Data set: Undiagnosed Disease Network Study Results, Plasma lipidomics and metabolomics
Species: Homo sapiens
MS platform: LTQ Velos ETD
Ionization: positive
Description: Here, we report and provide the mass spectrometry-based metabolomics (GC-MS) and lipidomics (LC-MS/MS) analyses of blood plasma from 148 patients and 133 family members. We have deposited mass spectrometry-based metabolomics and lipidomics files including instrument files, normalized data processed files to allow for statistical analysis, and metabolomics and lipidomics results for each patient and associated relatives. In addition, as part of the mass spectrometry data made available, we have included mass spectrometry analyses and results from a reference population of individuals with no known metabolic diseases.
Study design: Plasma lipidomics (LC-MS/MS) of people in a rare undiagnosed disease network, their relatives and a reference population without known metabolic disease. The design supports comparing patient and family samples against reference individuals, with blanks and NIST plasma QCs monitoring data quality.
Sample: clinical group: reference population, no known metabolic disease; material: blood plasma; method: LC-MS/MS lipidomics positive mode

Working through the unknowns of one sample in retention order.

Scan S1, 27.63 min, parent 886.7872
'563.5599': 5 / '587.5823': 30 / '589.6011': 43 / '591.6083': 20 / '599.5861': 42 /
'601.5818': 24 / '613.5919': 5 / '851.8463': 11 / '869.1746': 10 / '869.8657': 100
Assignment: The ion is C56H104NO6+. A better scan would help confirm this.

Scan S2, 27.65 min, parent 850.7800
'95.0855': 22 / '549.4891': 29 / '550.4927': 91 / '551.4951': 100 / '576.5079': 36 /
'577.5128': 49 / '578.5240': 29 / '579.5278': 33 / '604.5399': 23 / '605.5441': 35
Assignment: Best ion formula, uncertain: C53H102NO6+. What was isolated is the M+2 isotope of that ion.

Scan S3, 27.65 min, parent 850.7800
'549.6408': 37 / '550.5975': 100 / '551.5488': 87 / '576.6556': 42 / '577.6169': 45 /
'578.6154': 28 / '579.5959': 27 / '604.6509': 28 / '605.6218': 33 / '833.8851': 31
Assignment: Best ion formula, uncertain: C53H102NO6+. What was isolated is the M+2 isotope of that ion.

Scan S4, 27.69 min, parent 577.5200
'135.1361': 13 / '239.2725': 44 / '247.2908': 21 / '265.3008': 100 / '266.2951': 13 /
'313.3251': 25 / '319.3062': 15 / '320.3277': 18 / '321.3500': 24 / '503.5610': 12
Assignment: The ion is C37H69O4+. A better scan would help confirm this.

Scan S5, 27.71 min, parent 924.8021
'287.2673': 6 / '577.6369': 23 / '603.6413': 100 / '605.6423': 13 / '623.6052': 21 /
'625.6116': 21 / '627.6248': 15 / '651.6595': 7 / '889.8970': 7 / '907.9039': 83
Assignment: Best ion formula, uncertain: C59H106NO6+. A better scan would help confirm this.

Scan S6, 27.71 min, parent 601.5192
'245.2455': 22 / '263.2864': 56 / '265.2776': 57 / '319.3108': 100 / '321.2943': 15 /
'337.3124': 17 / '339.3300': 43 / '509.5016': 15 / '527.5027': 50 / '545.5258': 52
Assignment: Best ion formula, uncertain: C39H69O4+. A better scan would help confirm this.

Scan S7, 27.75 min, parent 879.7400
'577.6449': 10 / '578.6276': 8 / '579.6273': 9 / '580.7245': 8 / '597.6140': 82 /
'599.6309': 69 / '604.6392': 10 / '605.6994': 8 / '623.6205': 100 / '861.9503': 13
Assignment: The ion is C55H100NaO6+. A better scan would help confirm this.

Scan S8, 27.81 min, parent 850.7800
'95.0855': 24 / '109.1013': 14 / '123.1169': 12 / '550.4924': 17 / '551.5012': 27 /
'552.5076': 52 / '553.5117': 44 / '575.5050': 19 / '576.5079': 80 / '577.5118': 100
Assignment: Best ion formula, uncertain: C53H102NO6+. What was isolated is the M+2 isotope of that ion.

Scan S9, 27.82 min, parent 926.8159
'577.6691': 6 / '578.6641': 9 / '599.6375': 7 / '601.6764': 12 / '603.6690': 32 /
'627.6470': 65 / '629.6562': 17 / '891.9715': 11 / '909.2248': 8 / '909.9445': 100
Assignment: Best ion formula, uncertain: C59H108NO6+.

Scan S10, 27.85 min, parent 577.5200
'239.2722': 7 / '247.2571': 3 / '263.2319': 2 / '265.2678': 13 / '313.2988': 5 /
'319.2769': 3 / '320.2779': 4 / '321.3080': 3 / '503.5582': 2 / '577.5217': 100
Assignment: The ion is C37H69O4+. A better scan would help confirm this.

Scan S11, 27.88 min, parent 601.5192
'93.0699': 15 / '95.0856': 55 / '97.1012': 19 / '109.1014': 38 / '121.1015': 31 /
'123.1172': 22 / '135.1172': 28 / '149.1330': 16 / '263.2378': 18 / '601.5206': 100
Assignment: Best ion formula, uncertain: C39H69O4+.
Peak formulas, by exact mass: 601.5206 = C39H69O4+ precursor | 263.2378 = C18H31O+ | 149.1330 = C11H17+ | 135.1172 = C10H15+ | 123.1172 = C9H15+ | 121.1015 = C9H13+ | 109.1014 = C8H13+ | 97.1012 = C7H13+ | 95.0856 = C7H11+ | 93.0699 = C7H9+

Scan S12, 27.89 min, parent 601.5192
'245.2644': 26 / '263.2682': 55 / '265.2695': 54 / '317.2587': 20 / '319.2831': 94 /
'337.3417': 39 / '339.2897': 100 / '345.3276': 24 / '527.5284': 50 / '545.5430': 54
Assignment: Best ion formula, uncertain: C39H69O4+.

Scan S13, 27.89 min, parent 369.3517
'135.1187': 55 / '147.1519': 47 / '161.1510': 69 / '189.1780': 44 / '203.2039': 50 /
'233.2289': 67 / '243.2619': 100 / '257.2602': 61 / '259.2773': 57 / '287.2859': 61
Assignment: Best ion formula, uncertain: C27H45+. A better scan would help confirm this. Some main peaks are unassigned, so the spectrum may be mixed.

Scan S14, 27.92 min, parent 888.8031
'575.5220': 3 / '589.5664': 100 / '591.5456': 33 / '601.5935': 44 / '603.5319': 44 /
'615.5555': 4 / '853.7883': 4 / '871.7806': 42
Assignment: Best ion formula, uncertain: C56H106NO6+.

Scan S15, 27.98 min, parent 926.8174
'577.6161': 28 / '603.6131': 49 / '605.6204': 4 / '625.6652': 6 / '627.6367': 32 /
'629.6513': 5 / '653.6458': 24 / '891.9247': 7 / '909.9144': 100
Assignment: Best ion formula, uncertain: C59H108NO6+.

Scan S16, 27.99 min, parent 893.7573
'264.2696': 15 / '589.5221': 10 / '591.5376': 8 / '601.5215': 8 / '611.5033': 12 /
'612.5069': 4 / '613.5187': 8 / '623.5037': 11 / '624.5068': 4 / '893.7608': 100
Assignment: The ion is C56H102NaO6+. Likely class: Glycerolipids.
Peak formulas, by exact mass: 893.7608 = C56H102NaO6+ precursor | 623.5037 = C39H68NaO4+ | 601.5215 = C39H69O4+ | 591.5376 = C38H71O4+ | 589.5221 = C38H69O4+

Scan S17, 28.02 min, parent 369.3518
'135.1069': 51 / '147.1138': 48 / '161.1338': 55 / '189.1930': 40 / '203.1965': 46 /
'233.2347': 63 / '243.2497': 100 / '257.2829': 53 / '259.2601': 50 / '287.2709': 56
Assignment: Best ion formula, uncertain: C27H45+. A better scan would help confirm this. Some main peaks are unassigned, so the spectrum may be mixed.

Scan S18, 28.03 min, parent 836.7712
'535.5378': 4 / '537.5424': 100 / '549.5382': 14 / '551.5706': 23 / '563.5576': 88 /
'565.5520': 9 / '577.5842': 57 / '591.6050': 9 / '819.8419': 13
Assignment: Best ion formula, uncertain: C52H102NO6+. A better scan would help confirm this.

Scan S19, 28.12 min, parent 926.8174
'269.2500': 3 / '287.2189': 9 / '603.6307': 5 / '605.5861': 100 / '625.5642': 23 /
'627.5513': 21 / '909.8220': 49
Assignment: Best ion formula, uncertain: C59H108NO6+. A better scan would help confirm this.
Peak formulas, by exact mass: 605.5861 = C40H77O3+

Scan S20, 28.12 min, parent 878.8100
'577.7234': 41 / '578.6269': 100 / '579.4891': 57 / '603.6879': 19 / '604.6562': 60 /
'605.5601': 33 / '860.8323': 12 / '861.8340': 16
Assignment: Best ion formula, uncertain: C55H106NO6+. What was isolated is the M+2 isotope of that ion.

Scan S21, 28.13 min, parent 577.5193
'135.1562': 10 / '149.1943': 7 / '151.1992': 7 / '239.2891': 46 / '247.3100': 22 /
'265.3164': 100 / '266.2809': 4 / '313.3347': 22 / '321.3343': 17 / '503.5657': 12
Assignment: The ion is C37H69O4+. A better scan would help confirm this.

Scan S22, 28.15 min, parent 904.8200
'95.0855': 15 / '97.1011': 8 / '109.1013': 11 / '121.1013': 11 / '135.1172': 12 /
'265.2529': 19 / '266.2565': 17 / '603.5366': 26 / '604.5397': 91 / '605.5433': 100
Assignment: Best ion formula, uncertain: C56H107N2O6+. What was isolated is the M+1 isotope of that ion.

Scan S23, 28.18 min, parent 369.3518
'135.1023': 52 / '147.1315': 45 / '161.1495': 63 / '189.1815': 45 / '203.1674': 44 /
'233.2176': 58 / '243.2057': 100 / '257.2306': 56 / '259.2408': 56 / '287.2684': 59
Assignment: Best ion formula, uncertain: C27H45+. A better scan would help confirm this. Some main peaks are unassigned, so the spectrum may be mixed.

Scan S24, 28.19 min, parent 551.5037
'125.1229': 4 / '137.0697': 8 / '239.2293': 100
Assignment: The ion is C35H67O4+. A better scan would help confirm this.

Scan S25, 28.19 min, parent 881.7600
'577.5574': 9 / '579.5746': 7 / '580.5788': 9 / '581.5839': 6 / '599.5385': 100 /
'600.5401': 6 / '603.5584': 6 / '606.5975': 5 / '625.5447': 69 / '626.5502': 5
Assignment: C55H102NaO6+; most likely C55H102O6 as [M+Na]+. No structure assigned. Likely class: Glycerolipids. A better scan would help confirm this.
Peak formulas, by exact mass: 603.5584 = C36H75O6+ | 599.5385 = C38H72NaO3+ | 579.5746 = C38H75O3+ | 577.5574 = C38H73O3+

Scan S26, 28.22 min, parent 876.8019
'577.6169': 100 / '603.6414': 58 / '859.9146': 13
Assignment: Best ion formula, uncertain: C55H106NO6+.

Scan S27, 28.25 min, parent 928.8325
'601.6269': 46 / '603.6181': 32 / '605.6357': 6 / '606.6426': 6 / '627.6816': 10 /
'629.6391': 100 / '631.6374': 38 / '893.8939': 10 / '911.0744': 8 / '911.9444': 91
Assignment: Best ion formula, uncertain: C59H110NO6+. A better scan would help confirm this.

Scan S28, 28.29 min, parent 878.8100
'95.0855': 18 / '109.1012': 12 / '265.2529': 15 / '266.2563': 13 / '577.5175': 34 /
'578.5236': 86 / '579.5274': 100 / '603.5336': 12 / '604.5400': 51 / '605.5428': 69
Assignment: Best ion formula, uncertain: C55H106NO6+. What was isolated is the M+2 isotope of that ion.

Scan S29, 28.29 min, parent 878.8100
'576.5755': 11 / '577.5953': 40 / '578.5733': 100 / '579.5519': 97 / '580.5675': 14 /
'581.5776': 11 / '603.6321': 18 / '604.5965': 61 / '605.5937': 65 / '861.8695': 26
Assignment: Best ion formula, uncertain: C55H106NO6+. What was isolated is the M+2 isotope of that ion.

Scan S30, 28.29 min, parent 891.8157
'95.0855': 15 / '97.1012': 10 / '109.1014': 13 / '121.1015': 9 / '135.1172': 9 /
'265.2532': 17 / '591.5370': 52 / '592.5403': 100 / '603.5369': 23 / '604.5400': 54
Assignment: Fragments with one fitting formula: 135.1172 C10H15+, 121.1015 C9H13+, 109.1014 C8H13+, 97.1012 C7H13+, 95.0855 C7H11+. No confident formula. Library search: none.

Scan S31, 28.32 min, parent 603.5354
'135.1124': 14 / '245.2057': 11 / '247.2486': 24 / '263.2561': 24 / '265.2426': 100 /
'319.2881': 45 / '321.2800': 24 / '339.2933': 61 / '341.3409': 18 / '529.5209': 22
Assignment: Best ion formula, uncertain: C39H71O4+.

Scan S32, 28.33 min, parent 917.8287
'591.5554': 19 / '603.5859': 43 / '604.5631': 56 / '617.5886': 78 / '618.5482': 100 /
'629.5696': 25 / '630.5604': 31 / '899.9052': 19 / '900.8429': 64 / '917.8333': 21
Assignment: Best ion formula, uncertain: C57H109N2O6+. Another ion of the same compound would help confirm this.
Peak formulas, by exact mass: 917.8333 = C57H109N2O6+ precursor | 630.5604 = C41H74O4+• | 618.5482 = C39H72NO4+ | 617.5886 = C41H77O3+ | 603.5859 = C39H75N2O2+

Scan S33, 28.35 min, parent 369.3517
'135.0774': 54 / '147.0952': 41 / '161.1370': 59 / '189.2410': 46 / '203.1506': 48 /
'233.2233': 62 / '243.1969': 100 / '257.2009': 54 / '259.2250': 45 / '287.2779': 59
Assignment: Best ion formula, uncertain: C27H45+. A better scan would help confirm this. Some main peaks are unassigned, so the spectrum may be mixed.

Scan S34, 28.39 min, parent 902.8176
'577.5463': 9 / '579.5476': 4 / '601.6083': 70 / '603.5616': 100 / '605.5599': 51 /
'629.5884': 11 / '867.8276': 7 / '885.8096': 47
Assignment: Best ion formula, uncertain: C57H108NO6+.
